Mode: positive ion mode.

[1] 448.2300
abundant at m/z 69.0338 [C4H5O+]; 155.0704 [C8H11O3+].
less abundant at m/z 133.0648 [C9H9O+].
low abundance at m/z 87.0441 [C4H7O2+]; 173.0810; 241.1073.
ID: Ion formula probably C24H34NO7+. This scan alone may not settle the call. Retention time: 3.8 min.

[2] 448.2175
abundant at m/z 69.0338 [C4H5O+].
less abundant at m/z 119.0857 [C9H11+]; 120.0888; 135.0803 [C9H11O+]; 155.0703 [C8H11O3+].
low abundance at m/z 69.0703; 81.0700; 87.0441 [C4H7O2+]; 95.0856; 107.0857 [C8H11+]; 133.0647 [C9H9O+]; 136.0842; 140.0683; 141.0546; 149.0596; 259.1179.
ID: Ion formula probably C20H34NO10+. Retention time: 3.9 min.

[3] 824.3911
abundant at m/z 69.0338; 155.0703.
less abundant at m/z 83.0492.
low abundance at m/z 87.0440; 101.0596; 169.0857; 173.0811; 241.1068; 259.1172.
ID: Low-mass fragments fit 155.0703 C8H11O3+, 87.0440 C4H7O2+, 83.0492 C5H7O+, 69.0338 C4H5O+. No formula scored well. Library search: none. Retention time: 4.0 min.

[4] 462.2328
abundant at m/z 69.0338 [C4H5O+].
less abundant at m/z 83.0493 [C5H7O+]; 155.0704 [C8H11O3+]; 169.0862 [C9H13O3+].
low abundance at m/z 87.0441 [C4H7O2+]; 101.0597; 119.0855; 120.0809; 166.0861.
ID: Ion formula probably C21H36NO10+. The call may need more than this one scan. Retention time: 4.1 min.

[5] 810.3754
abundant at m/z 69.0338 [C4H5O+]; 155.0703 [C8H11O3+].
less abundant at m/z 141.0546 [C7H9O3+].
low abundance at m/z 87.0441 [C4H7O2+]; 101.0598; 173.0809; 241.1071; 245.1018.
ID: [M+NH4]+ of C36H56O19, probably CC(O)CC(=O)OC(C)CC(=O)OC(C)CC(=O)OC(C)CC(=O)OC(C)CC(=O)OC(C)CC(=O)OC(C)CC(=O)OC(C)CC(=O)OC(C)CC(=O)O. Retention time: 4.1 min.
Ranked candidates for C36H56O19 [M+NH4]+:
  71% CC(O)CC(=O)OC(C)CC(=O)OC(C)CC(=O)OC(C)CC(=O)OC(C)CC(=O)OC(C)CC(=O)OC(C)CC(=O)OC(C)CC(=O)OC(C)CC(=O)O
  29% none of these

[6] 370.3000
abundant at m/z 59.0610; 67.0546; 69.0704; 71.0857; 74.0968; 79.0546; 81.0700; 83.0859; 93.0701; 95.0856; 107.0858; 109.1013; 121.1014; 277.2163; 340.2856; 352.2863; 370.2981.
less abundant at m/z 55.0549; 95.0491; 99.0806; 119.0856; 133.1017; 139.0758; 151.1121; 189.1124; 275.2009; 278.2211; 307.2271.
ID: Low-mass fragments fit 151.1121 C10H15O+, 133.1017 C10H13+, 121.1014 C9H13+, 119.0856 C9H11+, 109.1013 C8H13+, 107.0858 C8H11+, 99.0806 C6H11O+, 95.0856 C7H11+, 93.0701 C7H9+, 83.0859 C6H11+, 81.0700 C6H9+, 79.0546 C6H7+, 74.0968 C4H12N+, 71.0857 C5H11+, 69.0704 C5H9+, 67.0546 C5H7+, 59.0610 C2H7N2+, 55.0549 C4H7+. No formula scored well. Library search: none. Retention time: 4.2 min.

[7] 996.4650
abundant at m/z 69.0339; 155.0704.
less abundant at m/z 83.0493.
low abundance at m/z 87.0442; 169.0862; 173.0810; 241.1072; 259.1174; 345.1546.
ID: Low-mass fragments fit 155.0704 C8H11O3+, 87.0442 C4H7O2+, 83.0493 C5H7O+, 69.0339 C4H5O+. No formula scored well. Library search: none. Retention time: 4.3 min.

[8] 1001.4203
abundant at m/z 195.0631 [C8H12NaO4+]; 281.0995 [C12H18NaO6+]; 295.1152 [C13H20NaO6+]; 367.1376.
less abundant at m/z 209.0790 [C9H14NaO4+]; 213.0742 [C8H14NaO5+]; 381.1537.
low abundance at m/z 69.0338 [C4H5O+]; 91.9297; 119.0848 [C9H11+]; 282.0998; 453.1732; 467.1911.
ID: Ion formula probably C45H70NaO23+. Retention time: 4.3 min.

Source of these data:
Source given for the study: environmental samples
Mass spectrometer: Q Exactive
Study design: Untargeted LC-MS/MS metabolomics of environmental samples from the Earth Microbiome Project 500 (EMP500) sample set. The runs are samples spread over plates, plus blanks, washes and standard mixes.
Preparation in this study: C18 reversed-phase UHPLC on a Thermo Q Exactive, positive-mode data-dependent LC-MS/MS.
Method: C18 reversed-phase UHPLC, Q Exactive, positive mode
Project: EMP 500 Metabolomics
